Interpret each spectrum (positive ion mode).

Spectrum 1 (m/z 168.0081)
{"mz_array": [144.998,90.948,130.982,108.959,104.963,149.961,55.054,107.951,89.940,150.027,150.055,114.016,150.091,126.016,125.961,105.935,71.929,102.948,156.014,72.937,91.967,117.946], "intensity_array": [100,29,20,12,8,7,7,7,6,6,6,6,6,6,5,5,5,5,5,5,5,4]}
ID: Reads as inorganic or metal-containing ion. Estimated probability 0.80. Observed at 2.8 min.

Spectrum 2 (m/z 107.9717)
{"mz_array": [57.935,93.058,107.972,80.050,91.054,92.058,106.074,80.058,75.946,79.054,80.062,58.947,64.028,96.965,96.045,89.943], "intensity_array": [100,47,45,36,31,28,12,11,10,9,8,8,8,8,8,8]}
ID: Reads as nickel adduct ion (NiCH6O2+). Estimated probability 0.81. Observed at 7.7 min.

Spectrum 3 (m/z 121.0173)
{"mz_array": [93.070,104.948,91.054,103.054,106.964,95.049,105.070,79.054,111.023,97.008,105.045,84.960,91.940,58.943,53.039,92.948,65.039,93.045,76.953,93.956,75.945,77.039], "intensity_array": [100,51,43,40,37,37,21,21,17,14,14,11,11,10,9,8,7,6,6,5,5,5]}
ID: No formula scored well. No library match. Observed at 8.2 min.

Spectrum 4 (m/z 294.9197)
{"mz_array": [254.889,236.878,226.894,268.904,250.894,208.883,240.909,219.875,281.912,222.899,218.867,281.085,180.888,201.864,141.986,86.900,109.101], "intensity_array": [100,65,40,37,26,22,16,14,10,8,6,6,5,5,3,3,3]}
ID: Reads as inorganic or metal-containing ion. Estimated probability 0.80. Observed at 9.3 min.

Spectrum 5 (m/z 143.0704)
{"mz_array": [128.062,69.034,143.070,57.034,87.044,97.101,109.040,97.065,125.060,81.045,55.055,83.086,69.070,115.054,56.058,84.089,70.074,83.049,59.049], "intensity_array": [100,84,34,31,21,9,9,9,8,7,7,6,6,5,5,5,5,5,4], "assignment": ["","C4H5O+ (C3H6O2 lost)","C7H11O3+ (precursor)","C3H5O+ (C4H6O2 lost)","C4H7O2+ (C3H4O lost)","","","C6H9O+ (CH2O2 lost)","C7H9O2+ (H2O lost)","","C4H7+ (C3H4O3 lost)","","C5H9+ (C2H2O3 lost)","","","","","C5H7O+ (C2H4O2 lost)","C3H7O+ (C4H4O2 lost)"]}
ID: The ion is C7H11O3+. Estimated probability 0.97. Observed at 10.5 min.
Structure candidates for C7H10O3 [M+H]+, most likely first: 16% Glycidyl methacrylate, C=C(C)C(=O)OCC1CO1; 3% 4-hydroxybut-2-ynyl propanoate, CCC(=O)OCC#CCO; 81% other

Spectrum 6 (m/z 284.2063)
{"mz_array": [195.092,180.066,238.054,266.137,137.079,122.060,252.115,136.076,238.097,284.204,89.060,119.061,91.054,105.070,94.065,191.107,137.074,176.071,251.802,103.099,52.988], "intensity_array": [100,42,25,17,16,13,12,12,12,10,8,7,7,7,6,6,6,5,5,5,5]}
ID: Ion formula probably C12H30NO6+. This scan alone may not settle the call. Observed at 11.9 min.

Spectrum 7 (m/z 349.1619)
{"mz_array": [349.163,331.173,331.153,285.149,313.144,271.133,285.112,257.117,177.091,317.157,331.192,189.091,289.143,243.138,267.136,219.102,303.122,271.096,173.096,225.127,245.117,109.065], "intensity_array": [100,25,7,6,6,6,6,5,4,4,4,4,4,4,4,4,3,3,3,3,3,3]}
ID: Ion formula probably C14H30KO7+. This ion alone may not settle the call. Observed at 12.6 min.

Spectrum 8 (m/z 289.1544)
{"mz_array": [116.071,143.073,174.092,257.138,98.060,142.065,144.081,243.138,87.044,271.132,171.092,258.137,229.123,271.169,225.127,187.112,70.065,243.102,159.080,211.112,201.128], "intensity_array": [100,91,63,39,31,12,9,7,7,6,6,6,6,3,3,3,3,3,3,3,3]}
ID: Low-mass fragments fit 171.092 C11H11N2+, 144.081 C10H10N+, 142.065 C10H8N+, 116.071 C5H10NO2+, 98.060 C5H8NO+, 87.044 C4H7O2+. Candidate ion formulas, none certain: C16H21N2O3+ (score 0.46, explains 86%). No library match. Observed at 12.8 min.

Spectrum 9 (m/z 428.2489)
{"mz_array": [103.039,89.060,115.076,101.060,87.044,133.086,147.065,131.070,59.049,103.076,74.096], "intensity_array": [100,13,12,10,10,9,8,5,3,3,3], "assignment": ["C4H7O3+","C4H9O2+","C6H11O2+","C5H9O2+","C4H7O2+","C6H13O3+","C6H11O4+","C6H11O3+","","",""]}
ID: C18H38NO10+; most likely C18H34O10 as [M+NH4]+. No structure assigned. Estimated probability 0.86. Observed at 12.8 min.
Structure candidates for C18H34O10 [M+NH4]+, most likely first: 19% O=C1COCCOCCOCCOCCOCCOCCOCCOCCO1 (in silico); 81% other

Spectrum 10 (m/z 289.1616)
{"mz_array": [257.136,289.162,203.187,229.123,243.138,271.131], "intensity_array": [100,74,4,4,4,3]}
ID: Neutral losses: CH4O to 257.136. No formula scored well. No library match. Observed at 13.1 min.

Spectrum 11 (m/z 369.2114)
{"mz_array": [103.039,89.060,87.044,133.086,59.049,147.065,121.086,131.071,103.076], "intensity_array": [100,16,10,9,7,6,6,5,4], "assignment": ["C4H7O3+","C4H9O2+","C4H7O2+","C6H13O3+","C3H7O+","C6H11O4+","C5H13O3+","C6H11O3+",""]}
ID: Ion formula probably C16H33O9+. Estimated probability 0.69. Observed at 13.1 min.

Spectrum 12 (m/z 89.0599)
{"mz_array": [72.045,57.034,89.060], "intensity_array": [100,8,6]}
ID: Ion formula probably C4H9O2+. Some main peaks are unassigned, so the spectrum may be mixed. Observed at 13.3 min.

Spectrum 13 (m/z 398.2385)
{"mz_array": [103.039,74.097,163.097,87.044,147.065,115.076,89.060,133.086,59.049,191.092], "intensity_array": [100,22,8,7,6,6,5,5,3,3], "assignment": ["C4H7O3+","C4H12N+","C7H15O4+","C4H7O2+","C6H11O4+","C6H11O2+","C4H9O2+","C6H13O3+","",""]}
ID: Ion formula probably C17H36NO9+. Estimated probability 0.64. Observed at 13.5 min.
Structure candidates, most likely first: 17% COC(=O)COCCOCCOCCOCCOCCOCCOCCN as [M+H]+; 11% CC(C)(C)OC(=O)CCOCCOCCOCCOCCOCC(=O)O as [M+NH4]+; 5% CC(C)(C)OC(=O)COCCOCCOCCOCCOCCC(=O)O as [M+NH4]+; 4% C=CCOCCOCCOCCOCCOCCOCCOCC(=O)O as [M+NH4]+; 63% other

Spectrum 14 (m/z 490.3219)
{"mz_array": [87.044,89.060,133.086,127.076,131.070,101.060,73.029,83.049,59.049,109.065,177.112,73.065], "intensity_array": [100,41,19,13,11,10,7,7,5,4,4,3], "assignment": ["C4H7O2+","C4H9O2+","C6H13O3+","C7H11O2+","C6H11O3+","C5H9O2+","C3H5O2+","C5H7O+","C3H7O+","","",""]}
ID: Ion formula probably C21H48NO11+. Estimated probability 0.77. Observed at 13.6 min.

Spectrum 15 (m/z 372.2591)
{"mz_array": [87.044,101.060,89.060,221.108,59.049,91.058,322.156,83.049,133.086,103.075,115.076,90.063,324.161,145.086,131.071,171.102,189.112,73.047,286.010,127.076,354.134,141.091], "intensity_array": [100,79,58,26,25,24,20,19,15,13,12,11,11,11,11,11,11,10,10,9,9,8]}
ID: Low-mass fragments fit 133.086 C6H13O3+, 131.071 C6H11O3+, 127.076 C7H11O2+, 115.076 C6H11O2+, 101.060 C5H9O2+, 89.060 C4H9O2+, 87.044 C4H7O2+, 59.049 C3H7O+. No formula scored well. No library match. Observed at 13.7 min.

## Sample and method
MS platform: Q Exactive HF
Study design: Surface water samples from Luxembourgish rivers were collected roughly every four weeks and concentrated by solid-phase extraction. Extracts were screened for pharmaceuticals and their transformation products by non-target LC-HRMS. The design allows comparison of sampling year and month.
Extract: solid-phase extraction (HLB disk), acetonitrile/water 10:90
Material: river surface water
Setting: river, Luxembourg monitoring
Method: LC-HRMS Q Exactive HF, positive mode
Data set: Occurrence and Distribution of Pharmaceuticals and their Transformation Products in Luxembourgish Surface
